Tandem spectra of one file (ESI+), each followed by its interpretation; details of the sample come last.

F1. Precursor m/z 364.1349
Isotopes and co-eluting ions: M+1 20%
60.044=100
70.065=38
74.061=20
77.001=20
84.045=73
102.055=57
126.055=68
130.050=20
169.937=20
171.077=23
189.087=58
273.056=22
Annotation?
[M+H]+ of C13H21N3O9; a weak lead is Ser-Glu-Glu, NC(CO)C(=O)NC(CCC(=O)O)C(=O)NC(CCC(=O)O)C(=O)O or something close to it. Estimated probability 0.61. Retention time: 778 s. Energy setting: 50.
Chance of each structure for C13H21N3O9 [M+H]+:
0.61 Ser-Glu-Glu, NC(CO)C(=O)NC(CCC(=O)O)C(=O)NC(CCC(=O)O)C(=O)O
0.39 other
Peaks:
m/z 60.044 C2H6NO+
m/z 70.065 C4H8N+
m/z 84.045 C4H6NO+
m/z 102.055 C4H8NO2+
m/z 126.055 C6H8NO2+
m/z 130.050 C5H8NO3+
m/z 171.077 C7H11N2O3+
m/z 189.087 C7H13N2O4+

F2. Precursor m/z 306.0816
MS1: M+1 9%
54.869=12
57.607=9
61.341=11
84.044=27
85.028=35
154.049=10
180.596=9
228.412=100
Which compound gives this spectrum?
The ion is C11H16NO9+. A better scan would help confirm this. Much of the strong signal is not assigned to this ion. Retention time: 778 s. Energy setting: 50.

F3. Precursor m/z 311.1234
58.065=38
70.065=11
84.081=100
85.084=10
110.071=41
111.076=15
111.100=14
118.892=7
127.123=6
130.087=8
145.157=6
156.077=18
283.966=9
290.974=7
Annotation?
By mass alone: 156.077 C6H10N3O2+, 127.123 C7H15N2+, 110.071 C5H8N3+, 84.081 C5H10N+, 70.065 C4H8N+, 58.065 C3H8N+. Commonly read as 110.071 (histidine immonium), 84.081 (lysine or pipecolate immonium), though other structures fit. No formula scored well. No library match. The spectrum may be mixed. Retention time: 777 s. Energy setting: 50.

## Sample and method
Organism: Escherichia coli
Instrument: Thermo Orbitrap Exploris 240
Sample: material: culture supernatant; dose: 4x MIC; time: 0 h; strain: clinical isolate
Dataset: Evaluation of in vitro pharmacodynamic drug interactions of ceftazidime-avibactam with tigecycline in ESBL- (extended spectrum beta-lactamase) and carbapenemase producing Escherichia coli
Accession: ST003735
